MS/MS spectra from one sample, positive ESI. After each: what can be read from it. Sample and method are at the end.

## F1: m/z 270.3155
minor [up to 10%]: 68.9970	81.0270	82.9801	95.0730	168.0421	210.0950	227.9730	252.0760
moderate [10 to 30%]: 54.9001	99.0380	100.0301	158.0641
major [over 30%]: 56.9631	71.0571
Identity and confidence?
Ion formula probably C18H40N+. Much of the strong signal is not assigned to this ion. tR 985 s.

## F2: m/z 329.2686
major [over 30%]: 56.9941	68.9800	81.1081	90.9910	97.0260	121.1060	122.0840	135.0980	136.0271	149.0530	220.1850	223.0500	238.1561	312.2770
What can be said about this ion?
The ion is C19H37O4+. This scan alone may not settle the call. Much of the strong signal is not assigned to this ion. tR 985 s.

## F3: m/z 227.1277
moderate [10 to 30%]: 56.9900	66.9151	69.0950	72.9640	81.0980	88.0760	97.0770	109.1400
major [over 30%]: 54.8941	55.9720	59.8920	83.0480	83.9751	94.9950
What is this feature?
The ion is C12H19O4+. This scan alone may not settle the call. Much of the strong signal is not assigned to this ion. tR 985 s.

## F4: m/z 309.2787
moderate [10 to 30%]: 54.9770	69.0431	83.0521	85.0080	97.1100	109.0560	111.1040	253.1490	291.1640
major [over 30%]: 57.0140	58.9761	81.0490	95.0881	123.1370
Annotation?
Ion formula probably C20H37O2+. Much of the strong signal is not assigned to this ion. tR 985 s.

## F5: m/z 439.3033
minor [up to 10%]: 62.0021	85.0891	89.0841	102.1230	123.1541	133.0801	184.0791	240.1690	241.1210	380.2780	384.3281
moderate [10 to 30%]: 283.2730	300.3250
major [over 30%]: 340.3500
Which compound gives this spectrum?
The ion is C23H44NaO6+. This scan alone may not settle the call. Much of the strong signal is not assigned to this ion. tR 985 s.

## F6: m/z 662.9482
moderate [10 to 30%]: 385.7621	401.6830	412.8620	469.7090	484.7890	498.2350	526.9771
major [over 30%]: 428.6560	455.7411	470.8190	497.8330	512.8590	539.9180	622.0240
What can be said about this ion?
Reads as inorganic or metal-containing ion. Confidence 0.65. tR 986 s.

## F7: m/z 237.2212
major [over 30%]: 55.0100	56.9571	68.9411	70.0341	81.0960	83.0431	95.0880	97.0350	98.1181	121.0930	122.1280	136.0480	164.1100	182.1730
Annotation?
Ion formula probably C16H29O+. Much of the strong signal is not assigned to this ion. tR 986 s.

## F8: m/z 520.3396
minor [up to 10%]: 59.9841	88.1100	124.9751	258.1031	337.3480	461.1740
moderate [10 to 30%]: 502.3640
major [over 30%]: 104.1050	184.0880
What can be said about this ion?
Ion formula probably C26H51NO7P+. Confidence 0.79. tR 986 s.

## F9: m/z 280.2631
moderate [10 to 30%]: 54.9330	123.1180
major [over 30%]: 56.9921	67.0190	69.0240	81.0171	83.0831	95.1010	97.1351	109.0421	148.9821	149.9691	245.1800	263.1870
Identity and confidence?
Ion formula probably C18H34NO+. Much of the strong signal is not assigned to this ion. tR 986 s.

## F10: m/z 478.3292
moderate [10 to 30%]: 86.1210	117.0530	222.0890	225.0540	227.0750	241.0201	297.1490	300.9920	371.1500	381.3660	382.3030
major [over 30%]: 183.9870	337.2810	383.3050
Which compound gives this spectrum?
Ion formula probably C24H49NO6P+. tR 987 s.

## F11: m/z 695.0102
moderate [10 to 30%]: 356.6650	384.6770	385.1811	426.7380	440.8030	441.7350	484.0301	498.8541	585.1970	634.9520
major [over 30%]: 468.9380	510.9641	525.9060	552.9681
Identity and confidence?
Reads as inorganic or metal-containing ion. Confidence 0.65. tR 987 s.

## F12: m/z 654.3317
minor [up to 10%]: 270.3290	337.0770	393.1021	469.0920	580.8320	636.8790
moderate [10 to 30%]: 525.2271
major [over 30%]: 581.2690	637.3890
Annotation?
Ion formula probably C33H54NO8P2+. This scan alone may not settle the call. tR 987 s.

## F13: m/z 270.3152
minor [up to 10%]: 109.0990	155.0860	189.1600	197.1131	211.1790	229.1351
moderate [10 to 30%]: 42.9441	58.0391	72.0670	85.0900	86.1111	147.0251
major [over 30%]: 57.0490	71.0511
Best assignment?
Ion formula probably C18H40N+. Much of the strong signal is not assigned to this ion. tR 987 s.

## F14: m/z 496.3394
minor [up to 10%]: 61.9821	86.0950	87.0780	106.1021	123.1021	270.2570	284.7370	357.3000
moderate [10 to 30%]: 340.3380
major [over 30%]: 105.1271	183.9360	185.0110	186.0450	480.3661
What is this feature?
Ion formula probably C24H51NO7P+. Much of the strong signal is not assigned to this ion. tR 987 s.

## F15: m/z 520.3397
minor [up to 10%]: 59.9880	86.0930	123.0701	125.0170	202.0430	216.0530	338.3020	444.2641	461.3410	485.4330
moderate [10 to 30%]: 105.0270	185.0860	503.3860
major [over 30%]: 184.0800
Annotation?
Ion formula probably C26H51NO7P+. tR 987 s.

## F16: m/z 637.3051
minor [up to 10%]: 185.0480	186.0240	270.3130	336.9880	338.0000	393.0870 [C21H14FN2O5+]	394.1130	469.1530	470.1130
moderate [10 to 30%]: 184.0181	525.2531	581.2391 [C33H35FN2NaO5+ loss of C4H8]
major [over 30%]: 526.2540 [C31H37NNaO5+]	582.2500 [C33H36FN2NaO5+•]
Annotation?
Likely CC(C)c1c(C(=O)Nc2ccccc2)c(-c2ccccc2)c(-c2ccc(F)cc2)n1CCC(O)CC(O)CC(=O)OC(C)(C)C (C37H43FN2O5, [M+Na]+). Confidence 0.72. tR 987 s.
Possible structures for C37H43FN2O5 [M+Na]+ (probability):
  0.72 CC(C)c1c(C(=O)Nc2ccccc2)c(-c2ccccc2)c(-c2ccc(F)cc2)n1CCC(O)CC(O)CC(=O)OC(C)(C)C
  0.28 not listed

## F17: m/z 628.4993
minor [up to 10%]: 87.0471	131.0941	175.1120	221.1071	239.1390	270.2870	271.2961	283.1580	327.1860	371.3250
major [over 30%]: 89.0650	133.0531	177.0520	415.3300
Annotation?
Ion formula probably C32H70NO10+. This scan alone may not settle the call. tR 988 s.

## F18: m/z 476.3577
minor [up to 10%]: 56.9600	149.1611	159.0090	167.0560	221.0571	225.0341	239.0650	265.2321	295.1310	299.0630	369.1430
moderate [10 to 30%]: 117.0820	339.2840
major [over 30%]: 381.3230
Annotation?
Reads as siloxane background ion. This scan alone may not settle the call. Confidence 0.93. tR 988 s.

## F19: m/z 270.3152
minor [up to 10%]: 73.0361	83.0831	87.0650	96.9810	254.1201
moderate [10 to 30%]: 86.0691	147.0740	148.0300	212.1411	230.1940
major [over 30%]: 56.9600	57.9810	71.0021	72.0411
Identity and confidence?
Ion formula probably C18H40N+. Much of the strong signal is not assigned to this ion. tR 989 s.

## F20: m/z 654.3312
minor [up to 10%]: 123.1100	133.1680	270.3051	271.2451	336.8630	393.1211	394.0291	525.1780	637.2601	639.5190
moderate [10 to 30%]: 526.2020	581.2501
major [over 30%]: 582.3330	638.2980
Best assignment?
Ion formula probably C33H54NO8P2+. This scan alone may not settle the call. tR 989 s.

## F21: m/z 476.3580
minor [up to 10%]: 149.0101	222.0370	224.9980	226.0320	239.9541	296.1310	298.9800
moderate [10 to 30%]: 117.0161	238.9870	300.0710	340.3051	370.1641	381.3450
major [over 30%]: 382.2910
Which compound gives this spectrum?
Reads as siloxane background ion. This scan alone may not settle the call. Confidence 0.93. tR 990 s.

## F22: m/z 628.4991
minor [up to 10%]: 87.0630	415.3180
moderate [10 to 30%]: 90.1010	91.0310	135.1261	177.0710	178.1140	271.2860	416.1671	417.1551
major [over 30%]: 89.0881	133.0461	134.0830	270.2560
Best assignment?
The ion is C32H70NO10+. This scan alone may not settle the call. Much of the strong signal is not assigned to this ion. tR 990 s.

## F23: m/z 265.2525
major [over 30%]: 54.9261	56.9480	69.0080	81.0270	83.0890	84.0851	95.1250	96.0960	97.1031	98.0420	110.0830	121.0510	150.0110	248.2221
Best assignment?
The ion is C18H33O+. This scan alone may not settle the call. Much of the strong signal is not assigned to this ion. tR 990 s.

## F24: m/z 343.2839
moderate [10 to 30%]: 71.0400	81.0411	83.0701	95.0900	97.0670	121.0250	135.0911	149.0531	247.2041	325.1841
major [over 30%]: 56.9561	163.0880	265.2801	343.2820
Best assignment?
The ion is C20H39O4+. This scan alone may not settle the call. Much of the strong signal is not assigned to this ion. tR 990 s.

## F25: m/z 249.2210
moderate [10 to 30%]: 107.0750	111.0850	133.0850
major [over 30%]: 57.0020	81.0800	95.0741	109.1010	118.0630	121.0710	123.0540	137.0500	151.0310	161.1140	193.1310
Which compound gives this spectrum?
No annotation. tR 990 s.

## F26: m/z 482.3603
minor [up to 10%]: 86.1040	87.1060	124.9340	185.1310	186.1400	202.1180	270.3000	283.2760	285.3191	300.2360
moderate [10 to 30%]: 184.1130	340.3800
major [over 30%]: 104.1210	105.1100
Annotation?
The ion is C24H53NO6P+. This scan alone may not settle the call. Much of the strong signal is not assigned to this ion. tR 991 s.

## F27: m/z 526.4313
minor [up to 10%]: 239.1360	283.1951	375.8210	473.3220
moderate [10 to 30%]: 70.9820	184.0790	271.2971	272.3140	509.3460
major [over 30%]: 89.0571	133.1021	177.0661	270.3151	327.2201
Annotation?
The ion is C27H60NO8+. This scan alone may not settle the call. tR 991 s.

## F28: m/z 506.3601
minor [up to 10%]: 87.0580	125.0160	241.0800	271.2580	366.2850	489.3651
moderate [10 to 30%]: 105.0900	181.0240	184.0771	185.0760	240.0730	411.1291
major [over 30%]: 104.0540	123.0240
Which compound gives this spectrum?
The ion is C26H53NO6P+. This scan alone may not settle the call. Much of the strong signal is not assigned to this ion. tR 991 s.

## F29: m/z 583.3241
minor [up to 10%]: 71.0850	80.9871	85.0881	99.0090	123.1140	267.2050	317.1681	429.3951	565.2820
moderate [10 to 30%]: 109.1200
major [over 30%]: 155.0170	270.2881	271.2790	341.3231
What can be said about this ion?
Ion formula probably C27H52O11P+. This scan alone may not settle the call. Much of the strong signal is not assigned to this ion. tR 991 s.

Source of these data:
Organism or sample type: Homo sapiens
Instrument: Orbitrap Eclipse
Preparation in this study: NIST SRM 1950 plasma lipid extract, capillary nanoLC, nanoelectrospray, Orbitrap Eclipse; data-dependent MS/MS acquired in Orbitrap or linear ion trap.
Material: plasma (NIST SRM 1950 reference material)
Method: MS/MS in quadrupole linear ion trap
Title: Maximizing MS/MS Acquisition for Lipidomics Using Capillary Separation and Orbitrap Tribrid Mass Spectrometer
